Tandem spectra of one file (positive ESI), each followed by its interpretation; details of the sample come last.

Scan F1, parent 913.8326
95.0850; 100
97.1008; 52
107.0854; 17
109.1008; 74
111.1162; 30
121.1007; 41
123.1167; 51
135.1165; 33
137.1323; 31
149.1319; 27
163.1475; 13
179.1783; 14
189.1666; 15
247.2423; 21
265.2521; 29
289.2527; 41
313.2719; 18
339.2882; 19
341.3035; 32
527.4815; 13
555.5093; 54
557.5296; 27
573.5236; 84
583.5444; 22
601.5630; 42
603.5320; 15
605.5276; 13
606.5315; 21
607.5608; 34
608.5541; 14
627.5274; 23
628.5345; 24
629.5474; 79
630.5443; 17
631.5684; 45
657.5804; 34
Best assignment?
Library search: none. No formula scored well. Small ions: 163.1475 C12H19+, 149.1319 C11H17+, 137.1323 C10H17+, 135.1165 C10H15+, 123.1167 C9H15+, 121.1007 C9H13+, 111.1162 C8H15+, 109.1008 C8H13+, 107.0854 C8H11+, 97.1008 C7H13+, 95.0850 C7H11+. RT = 4328 s

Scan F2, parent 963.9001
313.3586; 3
550.6674; 3
551.6094; 6
577.6299; 16 "C40H81O+"
578.6380; 44
579.6187; 58 "C38H79N2O+"
580.6317; 33
581.7618; 3
603.6474; 4
604.6450; 11
605.6572; 21 "C42H85O+"
606.6541; 28 "C41H84NO+"
607.6550; 26
608.6495; 14
632.7720; 4
633.7914; 21
634.6913; 12
635.6907; 13
636.7373; 8
659.7973; 3
660.6935; 15
661.7095; 40
662.7211; 67
663.7371; 100 "C46H95O+"
664.7299; 69 "C45H94NO+"
687.7219; 4
688.7333; 25 "C47H94NO+"
689.7385; 55
690.7320; 43
691.7993; 6
692.7308; 5
707.7493; 4
717.8736; 3
945.0191; 3
946.0040; 18
946.9636; 45
Identity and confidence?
Ion formula probably C60H119N2O6+. This ion alone may not settle the call. RT = 4391 s

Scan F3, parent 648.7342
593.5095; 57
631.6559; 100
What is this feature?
Ion formula probably C45H94N+. A better scan would help confirm this. RT = 4540 s

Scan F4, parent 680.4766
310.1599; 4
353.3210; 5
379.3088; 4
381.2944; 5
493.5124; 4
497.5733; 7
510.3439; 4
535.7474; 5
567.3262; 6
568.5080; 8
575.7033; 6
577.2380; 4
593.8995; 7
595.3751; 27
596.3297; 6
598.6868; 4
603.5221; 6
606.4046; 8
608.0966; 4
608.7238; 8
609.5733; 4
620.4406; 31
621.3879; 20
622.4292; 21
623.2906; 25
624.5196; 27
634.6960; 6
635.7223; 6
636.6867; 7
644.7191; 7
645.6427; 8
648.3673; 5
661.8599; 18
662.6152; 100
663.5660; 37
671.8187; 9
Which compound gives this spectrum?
Ion formula probably C42H67NO4P+. This ion alone may not settle the call. RT = 4771 s

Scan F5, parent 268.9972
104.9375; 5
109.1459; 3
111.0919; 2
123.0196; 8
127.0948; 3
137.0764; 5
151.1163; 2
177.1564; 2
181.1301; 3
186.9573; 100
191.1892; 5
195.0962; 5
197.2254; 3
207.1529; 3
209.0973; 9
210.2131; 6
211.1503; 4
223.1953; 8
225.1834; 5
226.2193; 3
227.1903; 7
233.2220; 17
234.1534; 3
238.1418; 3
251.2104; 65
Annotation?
Likely salt cluster ion: C6H9O6Na4+. A better scan would help confirm this. RT = 4836 s

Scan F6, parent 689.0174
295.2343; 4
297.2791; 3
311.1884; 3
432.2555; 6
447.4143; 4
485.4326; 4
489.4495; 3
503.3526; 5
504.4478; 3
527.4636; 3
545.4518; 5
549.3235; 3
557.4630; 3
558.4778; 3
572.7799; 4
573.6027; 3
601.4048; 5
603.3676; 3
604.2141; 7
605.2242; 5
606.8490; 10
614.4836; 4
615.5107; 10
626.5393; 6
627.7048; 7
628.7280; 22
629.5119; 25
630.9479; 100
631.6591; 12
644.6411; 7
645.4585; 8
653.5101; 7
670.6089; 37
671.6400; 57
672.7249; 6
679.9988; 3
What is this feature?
Reads as inorganic or metal-containing ion. A better scan would help confirm this. RT = 4981 s

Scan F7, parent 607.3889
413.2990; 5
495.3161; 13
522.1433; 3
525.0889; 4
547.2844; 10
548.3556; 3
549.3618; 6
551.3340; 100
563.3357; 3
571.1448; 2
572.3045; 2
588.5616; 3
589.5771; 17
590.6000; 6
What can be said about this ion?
Ion formula probably C38H56O4P+. A better scan would help confirm this. Some main peaks are unassigned, so the spectrum may be mixed. RT = 5047 s

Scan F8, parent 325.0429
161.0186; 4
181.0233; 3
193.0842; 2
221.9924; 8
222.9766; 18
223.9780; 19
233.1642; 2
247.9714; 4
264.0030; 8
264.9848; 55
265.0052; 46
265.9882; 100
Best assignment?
Likely calcium adduct ion: CaC16H15NO2S+. RT = 5401 s

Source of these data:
Organism or sample type: Homo sapiens
Acquired on: LTQ Orbitrap Velos
Sample metadata: material: Calu-3 2B4 cells; time: 3 hours; treatment: MERS-CoV delta4b mutant infection; method: lipidomics, positive mode
Title: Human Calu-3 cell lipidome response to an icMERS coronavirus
